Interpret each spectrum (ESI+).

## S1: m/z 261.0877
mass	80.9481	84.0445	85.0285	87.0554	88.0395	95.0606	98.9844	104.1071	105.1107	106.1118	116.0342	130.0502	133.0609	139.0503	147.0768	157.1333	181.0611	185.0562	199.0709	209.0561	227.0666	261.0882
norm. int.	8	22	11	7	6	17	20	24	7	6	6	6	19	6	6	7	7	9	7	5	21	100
ann	-	C4H6NO+	C4H5O2+	C3H7N2O+	C3H6NO2+	C5H7N2+	-	C5H14NO+	-	-	C4H6NO3+	C5H8NO3+	C4H9N2O3+	C6H7N2O2+	C5H11N2O3+	C8H17N2O+	-	-	-	-	-	C8H18N2NaO4S+ (precursor)
-> [M+Na]+ of C8H18N2O4S; best candidate, uncertain: 4-(2-Hydroxyethyl)-1-piperazineethanesulfonic acid, O=S(=O)(O)CCN1CCN(CCO)CC1. Another ion of the same compound would help confirm this. (p = 0.55). tR 0.8 min.

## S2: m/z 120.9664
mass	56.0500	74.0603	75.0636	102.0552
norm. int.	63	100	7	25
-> No annotation. tR 0.7 min.

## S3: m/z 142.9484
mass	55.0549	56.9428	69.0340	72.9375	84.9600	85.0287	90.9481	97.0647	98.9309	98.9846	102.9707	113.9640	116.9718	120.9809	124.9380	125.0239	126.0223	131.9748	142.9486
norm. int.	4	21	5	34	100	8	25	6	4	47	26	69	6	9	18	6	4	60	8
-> Reads as inorganic or metal-containing ion. (p = 0.80). tR 0.7 min.

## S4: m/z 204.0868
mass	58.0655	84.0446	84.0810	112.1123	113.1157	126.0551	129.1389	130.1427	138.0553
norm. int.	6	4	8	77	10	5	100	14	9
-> Tentative composition C8H14NO5+. Much of the strong signal is not assigned to this ion. tR 0.8 min.

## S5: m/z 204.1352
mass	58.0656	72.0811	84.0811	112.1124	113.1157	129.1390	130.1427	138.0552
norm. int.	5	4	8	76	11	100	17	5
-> Not annotated. tR 0.7 min.

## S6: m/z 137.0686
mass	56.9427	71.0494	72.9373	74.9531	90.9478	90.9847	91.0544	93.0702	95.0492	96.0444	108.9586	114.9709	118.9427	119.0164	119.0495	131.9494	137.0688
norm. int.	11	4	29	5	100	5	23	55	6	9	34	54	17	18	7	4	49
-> The ion is C5H10N2NaO+. Another ion of the same compound would help confirm this. Much of the strong signal is not assigned to this ion. tR 0.8 min.

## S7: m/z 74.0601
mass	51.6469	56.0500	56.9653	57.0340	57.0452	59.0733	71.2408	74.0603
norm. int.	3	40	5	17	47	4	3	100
ann	-	C3H6N+ (H2O lost)	-	C3H5O+ (NH3 lost)	-	-	-	C3H8NO+ (precursor)
-> The ion is C3H8NO+. Possibly formed in the source. (p = 1.00). tR 0.9 min.

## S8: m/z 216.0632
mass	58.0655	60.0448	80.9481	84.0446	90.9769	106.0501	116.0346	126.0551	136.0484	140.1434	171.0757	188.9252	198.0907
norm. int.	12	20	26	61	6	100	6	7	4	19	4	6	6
ann	C3H8N+	C2H6NO+	-	C4H6NO+	-	C3H8NO3+	C4H6NO3+	-	-	-	-	-	-
-> [M+H]+ of C5H14NO6P; best candidate, uncertain: glycerol-3-phosphoethanolamine, NCCOP(=O)(O)OCC(O)CO. The call may need more than this one scan. (p = 0.56). tR 0.8 min.
Ranked candidates for C5H14NO6P [M+H]+: glycerol-3-phosphoethanolamine, NCCOP(=O)(O)OCC(O)CO, p=0.56; none of these, p=0.44

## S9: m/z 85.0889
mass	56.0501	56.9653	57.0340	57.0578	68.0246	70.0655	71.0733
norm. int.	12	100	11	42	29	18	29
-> Neutral losses: C2H4 to 57.0578. tR 0.7 min.

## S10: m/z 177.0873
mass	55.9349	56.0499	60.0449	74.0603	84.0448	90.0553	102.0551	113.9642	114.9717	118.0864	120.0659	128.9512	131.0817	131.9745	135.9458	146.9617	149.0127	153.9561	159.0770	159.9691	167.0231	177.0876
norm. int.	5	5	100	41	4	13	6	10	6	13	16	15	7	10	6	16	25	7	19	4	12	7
ann	-	C3H6N+	C2H6NO+	C3H8NO+	C4H6NO+ (C2H7NO3 lost)	C3H8NO2+ (C3H5NO2 lost)	C4H8NO2+ (C2H5NO2 lost)	-	-	C5H12NO2+ (CHNO2 lost)	C4H10NO3+ (C2H3NO lost)	-	C5H11N2O2+ (CH2O2 lost)	-	-	-	-	-	C6H11N2O3+ (H2O lost)	-	-	C6H13N2O4+ (precursor)
-> Tentatively H-ser-ala-oh, CC(NC(=O)C(N)CO)C(=O)O or a related isomer (C6H12N2O4, [M+H]+). Class: Carboxylic acids and derivatives. (p = 0.54). tR 0.8 min.
Ranked candidates for C6H12N2O4 [M+H]+: H-ser-ala-oh, CC(NC(=O)C(N)CO)C(=O)O, p=0.54; none of these, p=0.46

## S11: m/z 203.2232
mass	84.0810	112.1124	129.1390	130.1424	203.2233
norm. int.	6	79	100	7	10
ann	C5H10N+	-	C7H17N2+ (C3H10N2 lost)	-	C10H27N4+ (precursor)
-> Ion C10H27N4+, likely [M+H]+ of C10H26N4; structure open. Class: Organonitrogen compounds. (p = 0.99). tR 0.7 min.
Ranked candidates for C10H26N4 [M+H]+: Spermine, NCCCNCCCCNCCCN, p=0.30; none of these, p=0.70

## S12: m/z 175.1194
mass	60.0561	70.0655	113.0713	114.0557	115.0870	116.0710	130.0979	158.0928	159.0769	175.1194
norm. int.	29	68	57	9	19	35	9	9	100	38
ann	-	C4H8N+	C5H9N2O+ (CH6N2O lost)	C5H8NO2+ (CH7N3 lost)	C5H11N2O+ (CH4N2O lost)	C5H10NO2+ (CH5N3 lost)	C5H12N3O+ (CH3NO lost)	C6H12N3O2+ (NH3 lost)	-	C6H15N4O2+ (precursor)
-> [M+H]+ of C6H14N4O2, probably Arginine, NC(N)=NCCCC(N)C(=O)O. Class: Carboxylic acids and derivatives. (p = 0.88). tR 0.8 min.
Ranked candidates for C6H14N4O2 [M+H]+: Arginine, NC(N)=NCCCC(N)C(=O)O, p=0.88; none of these, p=0.12

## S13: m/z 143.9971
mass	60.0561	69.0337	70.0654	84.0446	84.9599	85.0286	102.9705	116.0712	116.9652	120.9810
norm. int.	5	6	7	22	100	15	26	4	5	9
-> Reads as calcium adduct ion (CaC4H5N2Na+). A better scan would help confirm this. (p = 0.78). tR 0.8 min.

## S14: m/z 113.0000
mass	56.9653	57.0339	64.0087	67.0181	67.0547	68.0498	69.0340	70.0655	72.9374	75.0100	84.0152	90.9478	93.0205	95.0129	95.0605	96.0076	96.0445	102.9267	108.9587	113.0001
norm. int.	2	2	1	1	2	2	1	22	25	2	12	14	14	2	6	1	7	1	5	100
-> Not annotated. tR 0.8 min.

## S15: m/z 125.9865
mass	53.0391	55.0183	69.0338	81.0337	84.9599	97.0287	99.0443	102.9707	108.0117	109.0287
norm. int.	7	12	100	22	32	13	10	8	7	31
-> Reads as inorganic or metal-containing ion. A better scan would help confirm this. (p = 0.78). tR 0.7 min.

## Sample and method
Method: positive mode, data-dependent MS2, Q Exactive
Run type: pooled QC
Data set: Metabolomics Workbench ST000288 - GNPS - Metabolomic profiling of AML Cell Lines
